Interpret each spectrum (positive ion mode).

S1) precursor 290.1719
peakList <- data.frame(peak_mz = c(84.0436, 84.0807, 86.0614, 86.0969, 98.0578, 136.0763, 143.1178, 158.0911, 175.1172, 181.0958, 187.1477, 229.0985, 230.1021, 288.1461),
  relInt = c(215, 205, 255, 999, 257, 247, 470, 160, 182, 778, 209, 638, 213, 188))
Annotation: Best ion formula, uncertain: C12H24N3O5+. This ion alone may not settle the call. Elutes at 68 s.

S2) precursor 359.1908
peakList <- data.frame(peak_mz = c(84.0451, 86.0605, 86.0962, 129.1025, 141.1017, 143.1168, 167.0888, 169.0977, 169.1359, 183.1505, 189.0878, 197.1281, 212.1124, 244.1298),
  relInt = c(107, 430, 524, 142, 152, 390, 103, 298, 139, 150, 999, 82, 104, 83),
  ann = c("C4H6NO+", "C4H8NO+", "C5H12N+", "C6H13N2O+", "C7H13N2O+", NA, NA, "C8H13N2O2+ (loss of C7H14N2O4)", NA, NA, "C7H13N2O4+ (loss of C8H14N2O2)", "C10H17N2O2+ (loss of C5H10N2O4)", "C7H18NO6+ (loss of C8H9N3)", "C10H18N3O4+ (loss of C5H9NO2)"))
Annotation: Best ion formula, uncertain: C15H27N4O6+. This scan alone may not settle the call. Elutes at 76 s.
Structure candidates for C15H26N4O6 [M+H]+, most likely first: CCC(C)C(NC(=O)CNC(=O)CNC(=O)C(C)NC(C)=O)C(=O)O (in silico) (7%) | COC(=O)C(C)NC(=O)C(C)NC(=O)C(C)NC(=O)C(C)NC(C)=O (3%) | other (90%)

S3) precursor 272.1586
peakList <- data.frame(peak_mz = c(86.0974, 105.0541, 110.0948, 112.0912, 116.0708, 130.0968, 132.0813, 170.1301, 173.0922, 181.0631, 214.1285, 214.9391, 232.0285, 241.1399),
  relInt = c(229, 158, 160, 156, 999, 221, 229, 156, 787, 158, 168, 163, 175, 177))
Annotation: Low-mass fragments fit 130.0968 C5H12N3O+, 116.0708 C5H10NO2+, 105.0541 C4H9O3+. No confident formula. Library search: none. Elutes at 79 s.

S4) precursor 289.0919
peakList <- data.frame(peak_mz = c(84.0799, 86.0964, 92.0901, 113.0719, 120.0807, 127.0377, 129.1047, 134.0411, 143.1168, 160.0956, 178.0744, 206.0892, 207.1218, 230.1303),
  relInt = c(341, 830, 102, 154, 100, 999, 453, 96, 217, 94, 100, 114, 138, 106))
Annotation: Low-mass fragments fit 120.0807 C8H10N+, 86.0964 C5H12N+, 84.0799 C5H10N+. Possible markers: 86.0964 (leucine or isoleucine immonium), 84.0799 (lysine or pipecolate immonium). No confident formula. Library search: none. Elutes at 79 s.

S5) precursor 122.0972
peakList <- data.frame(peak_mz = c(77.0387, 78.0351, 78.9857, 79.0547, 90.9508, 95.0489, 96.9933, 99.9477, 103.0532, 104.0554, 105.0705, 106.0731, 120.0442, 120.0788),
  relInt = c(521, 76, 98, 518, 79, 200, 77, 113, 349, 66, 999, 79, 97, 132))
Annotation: Precursor loses NH3 to 105.0705, C2H7N to 77.0387. Low-mass fragments fit 105.0705 C8H9+, 79.0547 C6H7+, 77.0387 C6H5+. No confident formula. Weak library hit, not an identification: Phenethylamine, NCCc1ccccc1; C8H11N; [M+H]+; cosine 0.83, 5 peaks. Elutes at 83 s.

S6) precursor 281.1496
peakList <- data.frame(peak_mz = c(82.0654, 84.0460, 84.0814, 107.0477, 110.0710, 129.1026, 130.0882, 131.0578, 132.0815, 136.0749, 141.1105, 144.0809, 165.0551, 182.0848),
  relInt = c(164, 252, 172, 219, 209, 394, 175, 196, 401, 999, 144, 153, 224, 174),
  ann = c("C5H8N+ (loss of C9H13NO4)", NA, "C5H10N+ (loss of C9H11NO4)", NA, NA, "C6H13N2O+ (loss of C8H8O3)", NA, NA, "C9H10N+ (loss of C5H11NO4)", "C8H10NO+ (loss of C6H11NO3)", NA, "C10H10N+ (loss of C4H11NO4)", "C9H9O3+ (loss of C5H12N2O)", "C12H10N2+•"))
Annotation: Best ion formula, uncertain: C14H21N2O4+. Elutes at 83 s.

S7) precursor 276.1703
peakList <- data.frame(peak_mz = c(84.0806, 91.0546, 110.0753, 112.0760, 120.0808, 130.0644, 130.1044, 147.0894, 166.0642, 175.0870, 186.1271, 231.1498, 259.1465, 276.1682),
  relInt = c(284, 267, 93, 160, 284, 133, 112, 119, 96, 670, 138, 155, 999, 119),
  ann = c("C5H10N+ (loss of C10H12N2O2)", "C7H7+ (loss of C8H15N3O2)", NA, "C6H10NO+ (loss of C9H12N2O)", "C8H10N+ (loss of C7H12N2O2)", "C9H8N+ (loss of C6H14N2O2)", NA, NA, "C12H8N+ (loss of C3H14N2O2)", "C10H11N2O+ (loss of C5H11NO)", "C13H16N+ (loss of C2H6N2O2)", "C14H19N2O+ (loss of CH3NO)", NA, "C15H22N3O2+ (precursor)"))
Annotation: Best ion formula, uncertain: C15H22N3O2+. Elutes at 85 s.

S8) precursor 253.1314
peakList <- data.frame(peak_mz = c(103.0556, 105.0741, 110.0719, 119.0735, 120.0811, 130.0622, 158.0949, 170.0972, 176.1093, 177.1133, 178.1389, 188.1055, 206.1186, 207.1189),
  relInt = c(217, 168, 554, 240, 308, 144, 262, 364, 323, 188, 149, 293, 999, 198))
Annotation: Low-mass fragments fit 170.0972 C12H12N+, 120.0811 C8H10N+. Possible markers: 120.0811 (phenylalanine immonium). No confident formula. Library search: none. Elutes at 85 s.

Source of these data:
MS platform: maXis
Study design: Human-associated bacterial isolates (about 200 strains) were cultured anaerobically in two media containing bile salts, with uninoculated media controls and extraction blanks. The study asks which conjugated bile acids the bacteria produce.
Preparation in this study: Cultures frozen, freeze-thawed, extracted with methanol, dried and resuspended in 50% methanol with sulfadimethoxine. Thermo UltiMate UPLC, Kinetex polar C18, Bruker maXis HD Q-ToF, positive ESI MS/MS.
Medium: fecal culture medium with bile salts
Extract: methanol
Time: 72 h anaerobic incubation
Run type: medium control
Method: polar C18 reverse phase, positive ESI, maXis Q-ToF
Strain: Veillonella sp. 3_1_44
Study: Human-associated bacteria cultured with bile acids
